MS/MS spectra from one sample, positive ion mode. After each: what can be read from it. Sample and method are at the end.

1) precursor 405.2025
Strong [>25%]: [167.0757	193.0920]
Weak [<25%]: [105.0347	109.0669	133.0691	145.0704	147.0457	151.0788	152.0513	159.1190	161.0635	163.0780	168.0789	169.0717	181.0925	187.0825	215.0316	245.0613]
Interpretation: Ion formula probably C21H29N2O6+. This ion alone may not settle the call. Much of the strong signal is not assigned to this ion. Eluted at 209 s.

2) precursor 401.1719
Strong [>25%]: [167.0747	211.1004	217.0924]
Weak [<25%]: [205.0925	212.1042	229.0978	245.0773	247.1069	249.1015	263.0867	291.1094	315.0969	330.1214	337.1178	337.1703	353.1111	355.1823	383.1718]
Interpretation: Formula candidates: C21H25N2O6+ 0.26. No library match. Eluted at 211 s.

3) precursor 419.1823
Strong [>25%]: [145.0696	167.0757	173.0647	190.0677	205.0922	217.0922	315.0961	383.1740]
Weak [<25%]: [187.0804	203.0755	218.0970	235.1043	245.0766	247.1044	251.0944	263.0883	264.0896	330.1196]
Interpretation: Formula candidates: C22H25F2N2O4+ 0.51; C22H28FN2O3S+ 0.45. If right, neutral C22H24F2N2O4, [M+H]+. If C22H25F2N2O4+: main product ions: 315.0961 C17H13F2N2O2+, 263.0883 C15H13F2O2+, 247.1044 C14H13F2N2+, 235.1043 C13H13F2N2+. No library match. Eluted at 211 s.

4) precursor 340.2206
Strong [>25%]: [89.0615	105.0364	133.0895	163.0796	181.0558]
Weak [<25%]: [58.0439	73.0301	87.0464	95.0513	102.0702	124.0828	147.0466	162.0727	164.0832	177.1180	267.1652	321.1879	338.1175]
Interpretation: Fragments with one fitting formula: 89.0615 C4H9O2+, 73.0301 C3H5O2+. Formula: undetermined. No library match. Eluted at 212 s.

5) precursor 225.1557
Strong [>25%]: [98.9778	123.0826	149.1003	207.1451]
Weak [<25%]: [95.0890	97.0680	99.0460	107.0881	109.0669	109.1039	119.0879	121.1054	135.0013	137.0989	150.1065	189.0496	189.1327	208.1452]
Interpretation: Neutral losses: H2O to 207.1451. Formula: undetermined. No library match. Eluted at 214 s.

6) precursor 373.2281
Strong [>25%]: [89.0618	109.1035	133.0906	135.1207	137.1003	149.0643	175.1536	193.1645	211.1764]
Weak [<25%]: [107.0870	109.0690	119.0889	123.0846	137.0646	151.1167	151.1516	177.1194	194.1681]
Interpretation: Neutral losses: C6H10O5 to 211.1764, C6H12O6 to 193.1645. Fragments with one fitting formula: 107.0870 C8H11+. Formula: undetermined. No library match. Eluted at 216 s.

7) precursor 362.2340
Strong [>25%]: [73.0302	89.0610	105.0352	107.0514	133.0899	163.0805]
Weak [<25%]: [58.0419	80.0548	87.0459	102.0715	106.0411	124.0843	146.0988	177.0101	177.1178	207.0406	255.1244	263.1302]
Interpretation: Fragments with one fitting formula: 89.0610 C4H9O2+, 87.0459 C4H7O2+, 73.0302 C3H5O2+. Formula candidates: C18H36NO4S+ 0.09. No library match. Eluted at 216 s.

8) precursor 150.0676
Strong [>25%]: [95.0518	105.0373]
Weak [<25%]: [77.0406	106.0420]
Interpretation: Ion formula probably C7H8N3O+. This scan alone may not settle the call. Much of the strong signal is not assigned to this ion. Eluted at 239 s.

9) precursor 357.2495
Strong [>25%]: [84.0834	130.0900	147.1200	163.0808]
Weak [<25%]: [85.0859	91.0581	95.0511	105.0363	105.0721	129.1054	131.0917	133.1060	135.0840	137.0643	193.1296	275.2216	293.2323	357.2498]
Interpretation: Neutral losses: CH2O2 + H2O to 293.2323. Fragments with one fitting formula: 95.0511 C6H7O+. Formula: undetermined. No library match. Eluted at 251 s.

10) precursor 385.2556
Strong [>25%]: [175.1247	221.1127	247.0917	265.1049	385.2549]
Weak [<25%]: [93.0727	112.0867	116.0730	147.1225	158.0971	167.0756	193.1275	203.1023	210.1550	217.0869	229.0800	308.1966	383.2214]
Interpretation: Likely formula C17H32N6O4 ([M+H]+, ion C17H33N6O4+). This scan alone may not settle the call. (p = 0.72). Eluted at 254 s.
Annotated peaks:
  385.2549 = C17H33N6O4+ (precursor)
  308.1966 = C16H26N3O3+ loss of CH7N3O
  210.1550 = C6H20N5O3+
  175.1247 = C11H15N2+
  158.0971 = C11H12N+
  147.1225 = C5H15N4O+
  112.0867 = C5H10N3+

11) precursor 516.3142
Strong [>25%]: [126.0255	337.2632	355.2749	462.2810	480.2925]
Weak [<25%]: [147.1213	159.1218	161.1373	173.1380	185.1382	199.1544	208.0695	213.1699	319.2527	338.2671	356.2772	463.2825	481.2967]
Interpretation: Neutral losses: 2 H2O to 480.2925, 3 H2O to 462.2810. Formula: undetermined. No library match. Eluted at 255 s.

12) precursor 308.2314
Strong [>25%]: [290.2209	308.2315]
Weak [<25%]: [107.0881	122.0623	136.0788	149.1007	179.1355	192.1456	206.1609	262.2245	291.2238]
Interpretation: Neutral losses: H2O to 290.2209, CH2O2 to 262.2245. Formula candidates: C17H30N3O2+ 0.34. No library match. Eluted at 255 s.

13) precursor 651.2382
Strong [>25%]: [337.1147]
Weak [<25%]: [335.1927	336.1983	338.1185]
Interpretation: Ion formula probably C34H36N4NaO8+. (p = 0.64). Eluted at 260 s.

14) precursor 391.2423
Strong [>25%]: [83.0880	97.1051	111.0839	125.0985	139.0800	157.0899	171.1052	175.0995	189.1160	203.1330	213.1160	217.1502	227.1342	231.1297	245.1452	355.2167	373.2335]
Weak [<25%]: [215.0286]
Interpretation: Ion formula probably C21H36NaO5+. This ion alone may not settle the call. Much of the strong signal is not assigned to this ion. Eluted at 266 s.

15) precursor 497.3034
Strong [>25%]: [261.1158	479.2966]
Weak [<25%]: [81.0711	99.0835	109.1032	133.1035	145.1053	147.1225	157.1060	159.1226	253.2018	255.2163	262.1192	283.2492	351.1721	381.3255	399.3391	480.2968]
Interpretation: Neutral losses: H2O to 479.2966. Fragments with one fitting formula: 109.1032 C8H13+, 81.0711 C6H9+. Formula candidates: C26H45N2O5S+ 0.40. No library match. Eluted at 268 s.

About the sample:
Organism: Homo sapiens
Acquired on: maXis
Preparation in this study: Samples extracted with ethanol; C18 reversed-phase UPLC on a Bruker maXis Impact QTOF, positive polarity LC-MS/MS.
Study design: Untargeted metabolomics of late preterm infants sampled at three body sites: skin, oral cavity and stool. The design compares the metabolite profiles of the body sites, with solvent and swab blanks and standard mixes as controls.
Method: C18 RP-UPLC maXis Impact positive mode
Clinical group: healthy late preterm infant
Material: feces
